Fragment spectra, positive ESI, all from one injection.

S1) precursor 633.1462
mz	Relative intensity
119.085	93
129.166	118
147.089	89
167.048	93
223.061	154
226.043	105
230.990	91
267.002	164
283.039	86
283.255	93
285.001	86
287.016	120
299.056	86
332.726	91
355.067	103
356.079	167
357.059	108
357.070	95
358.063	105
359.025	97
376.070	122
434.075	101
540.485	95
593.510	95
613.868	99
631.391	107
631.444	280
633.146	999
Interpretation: Tentative composition C27H30NaO16+. This ion alone may not settle the call. Retention 467 s.
Fragment ions: 223.061: C11H11O5+; 357.070: C20H14NaO5+; 633.146: C27H30NaO16+ (precursor)

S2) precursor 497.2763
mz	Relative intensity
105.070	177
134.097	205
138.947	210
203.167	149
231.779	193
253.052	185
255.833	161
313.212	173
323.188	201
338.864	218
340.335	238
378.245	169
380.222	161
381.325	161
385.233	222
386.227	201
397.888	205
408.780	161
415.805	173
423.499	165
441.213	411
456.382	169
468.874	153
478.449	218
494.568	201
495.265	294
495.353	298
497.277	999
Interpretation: Tentative composition C28H43NaO4P+. This ion alone may not settle the call. Some main peaks are unassigned, so the spectrum may be mixed. Retention 454 s.

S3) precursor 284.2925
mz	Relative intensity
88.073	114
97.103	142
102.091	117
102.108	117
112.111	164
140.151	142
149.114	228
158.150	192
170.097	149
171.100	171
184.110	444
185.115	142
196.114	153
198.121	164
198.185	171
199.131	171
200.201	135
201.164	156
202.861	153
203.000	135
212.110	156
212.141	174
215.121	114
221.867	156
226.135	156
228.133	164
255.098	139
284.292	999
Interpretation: Tentative composition C18H38NO+. This scan alone may not settle the call. Some main peaks are unassigned, so the spectrum may be mixed. Retention 454 s.

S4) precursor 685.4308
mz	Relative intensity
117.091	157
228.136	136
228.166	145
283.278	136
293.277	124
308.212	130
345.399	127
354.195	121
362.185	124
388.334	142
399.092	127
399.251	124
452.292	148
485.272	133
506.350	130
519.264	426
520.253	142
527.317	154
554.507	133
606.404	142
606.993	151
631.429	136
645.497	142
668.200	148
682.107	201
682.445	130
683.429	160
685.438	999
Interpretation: Tentative composition C42H63NaO4P+. This ion alone may not settle the call. Retention 460 s.

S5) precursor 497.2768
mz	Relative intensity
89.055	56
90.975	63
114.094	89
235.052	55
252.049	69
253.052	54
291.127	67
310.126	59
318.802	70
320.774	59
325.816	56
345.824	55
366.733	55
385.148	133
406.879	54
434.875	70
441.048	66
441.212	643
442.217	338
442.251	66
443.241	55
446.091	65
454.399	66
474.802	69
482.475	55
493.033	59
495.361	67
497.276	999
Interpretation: Tentative composition C28H43NaO4P+. This ion alone may not settle the call. Retention 457 s.

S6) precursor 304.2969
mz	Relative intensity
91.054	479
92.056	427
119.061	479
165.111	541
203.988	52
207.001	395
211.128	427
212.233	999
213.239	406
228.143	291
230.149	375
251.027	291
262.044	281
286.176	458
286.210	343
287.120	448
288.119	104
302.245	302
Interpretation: Tentative composition C21H38N+. Some main peaks are unassigned, so the spectrum may be mixed. Retention 463 s.

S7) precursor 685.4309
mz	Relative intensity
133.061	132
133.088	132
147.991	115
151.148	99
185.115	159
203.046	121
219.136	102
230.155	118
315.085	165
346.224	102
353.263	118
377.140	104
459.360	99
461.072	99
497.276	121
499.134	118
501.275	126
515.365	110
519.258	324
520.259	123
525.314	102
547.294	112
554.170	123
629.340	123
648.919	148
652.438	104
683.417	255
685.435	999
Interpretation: Tentative composition C42H63NaO4P+. This ion alone may not settle the call. Retention 461 s.

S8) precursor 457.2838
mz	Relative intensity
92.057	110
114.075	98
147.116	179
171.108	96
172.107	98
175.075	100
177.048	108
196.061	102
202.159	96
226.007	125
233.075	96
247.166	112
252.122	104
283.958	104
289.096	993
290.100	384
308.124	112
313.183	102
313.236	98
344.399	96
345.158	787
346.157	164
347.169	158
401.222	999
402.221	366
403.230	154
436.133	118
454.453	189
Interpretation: Tentative composition C28H42O3P+. This ion alone may not settle the call. Retention 456 s.
Fragment ions: 147.116: C11H15+; 289.096: C16H18O3P+; 345.158: C20H26O3P+; 401.222: C24H34O3P+

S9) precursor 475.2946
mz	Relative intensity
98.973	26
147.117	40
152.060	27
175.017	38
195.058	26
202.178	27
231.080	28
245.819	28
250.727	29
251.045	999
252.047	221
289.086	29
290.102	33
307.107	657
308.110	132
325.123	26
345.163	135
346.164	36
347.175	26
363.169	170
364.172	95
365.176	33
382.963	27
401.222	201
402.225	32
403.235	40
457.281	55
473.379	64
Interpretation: Tentatively bis(2,4-ditert-butylphenyl) hydrogen phosphate, CC(C)(C)c1ccc(OP(=O)(O)Oc2ccc(C(C)(C)C)cc2C(C)(C)C)c(C(C)(C)C)c1 (C28H43O4P, [M+H]+). Class: Organic phosphoric acids and derivatives. Retention 456 s.
Ranked candidates for C28H43O4P [M+H]+: 0.66 bis(2,4-ditert-butylphenyl) hydrogen phosphate, CC(C)(C)c1ccc(OP(=O)(O)Oc2ccc(C(C)(C)C)cc2C(C)(C)C)c(C(C)(C)C)c1; 0.34 not listed
Fragment ions: 251.045: C12H12O4P+; 307.107: C16H20O4P+; 345.163: C20H26O3P+; 363.169: C20H28O4P+; 401.222: C24H34O3P+; 403.235: C24H36O3P+; 457.281: C28H42O3P+

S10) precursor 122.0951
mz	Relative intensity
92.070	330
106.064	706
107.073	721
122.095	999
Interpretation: Likely formula C8H11N ([M+H]+, ion C8H12N+). Retention 449 s.
Ranked candidates for C8H11N [M+H]+: 0.13 N,N-Dimethylaniline, CN(C)c1ccccc1; 0.87 not listed
Fragment ions: 106.064: C7H8N+; 122.095: C8H12N+ (precursor)

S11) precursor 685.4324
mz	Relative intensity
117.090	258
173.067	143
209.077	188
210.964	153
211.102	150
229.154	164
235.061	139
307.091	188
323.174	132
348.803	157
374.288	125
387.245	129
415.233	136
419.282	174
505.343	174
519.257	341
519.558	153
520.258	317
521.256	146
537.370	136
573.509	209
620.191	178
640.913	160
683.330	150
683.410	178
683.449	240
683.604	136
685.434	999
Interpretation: Tentative composition C42H63NaO4P+. This ion alone may not settle the call. Retention 459 s.

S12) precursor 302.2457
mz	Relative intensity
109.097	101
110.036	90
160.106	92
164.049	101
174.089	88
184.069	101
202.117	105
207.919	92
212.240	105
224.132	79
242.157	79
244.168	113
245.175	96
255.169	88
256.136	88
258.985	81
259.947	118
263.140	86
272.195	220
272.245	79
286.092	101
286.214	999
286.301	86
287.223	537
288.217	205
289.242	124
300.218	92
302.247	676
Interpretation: Tentative composition C20H32NO+. This scan alone may not settle the call. Retention 458 s.
Fragment ions: 174.089: C11H12NO+; 244.168: C16H22NO+; 286.214: C19H28NO+; 302.247: C20H32NO+ (precursor)

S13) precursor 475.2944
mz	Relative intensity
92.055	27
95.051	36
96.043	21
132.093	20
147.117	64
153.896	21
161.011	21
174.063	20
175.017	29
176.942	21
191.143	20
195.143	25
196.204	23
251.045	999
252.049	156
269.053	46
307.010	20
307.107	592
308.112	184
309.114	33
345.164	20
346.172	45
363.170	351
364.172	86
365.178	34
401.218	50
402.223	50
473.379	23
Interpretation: Tentatively bis(2,4-ditert-butylphenyl) hydrogen phosphate, CC(C)(C)c1ccc(OP(=O)(O)Oc2ccc(C(C)(C)C)cc2C(C)(C)C)c(C(C)(C)C)c1 (C28H43O4P, [M+H]+). Class: Organic phosphoric acids and derivatives. Retention 457 s.
Ranked candidates for C28H43O4P [M+H]+: 0.68 bis(2,4-ditert-butylphenyl) hydrogen phosphate, CC(C)(C)c1ccc(OP(=O)(O)Oc2ccc(C(C)(C)C)cc2C(C)(C)C)c(C(C)(C)C)c1; 0.32 not listed
Fragment ions: 147.117: C11H15+; 251.045: C12H12O4P+; 307.107: C16H20O4P+; 363.170: C20H28O4P+; 401.218: C24H34O3P+

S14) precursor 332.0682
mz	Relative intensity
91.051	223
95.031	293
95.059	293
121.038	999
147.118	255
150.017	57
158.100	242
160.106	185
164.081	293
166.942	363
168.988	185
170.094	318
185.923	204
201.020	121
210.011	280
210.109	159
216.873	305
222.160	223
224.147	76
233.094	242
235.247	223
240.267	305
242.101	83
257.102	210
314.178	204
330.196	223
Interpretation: Tentatively Piroxicam, CN1C(C(=O)Nc2ccccn2)=C(O)c2ccccc2S1(=O)=O (C15H13N3O4S, [M+H]+). Some main peaks are unassigned, so the spectrum may be mixed. Retention 449 s.

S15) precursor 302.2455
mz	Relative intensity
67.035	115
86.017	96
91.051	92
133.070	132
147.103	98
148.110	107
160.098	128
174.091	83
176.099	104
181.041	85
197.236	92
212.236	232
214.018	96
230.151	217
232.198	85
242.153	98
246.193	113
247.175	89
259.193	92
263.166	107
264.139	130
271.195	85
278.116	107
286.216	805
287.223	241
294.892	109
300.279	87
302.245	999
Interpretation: Tentative composition C20H32NO+. This scan alone may not settle the call. Retention 454 s.

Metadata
MS platform: maXis
Preparation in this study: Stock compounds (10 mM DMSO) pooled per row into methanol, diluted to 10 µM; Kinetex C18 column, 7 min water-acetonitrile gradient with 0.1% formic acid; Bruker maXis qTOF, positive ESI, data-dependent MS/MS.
This injection: extract: methanol; run type: standard; dose: 10 µM
Title: NIH Pharmacologically Active Library
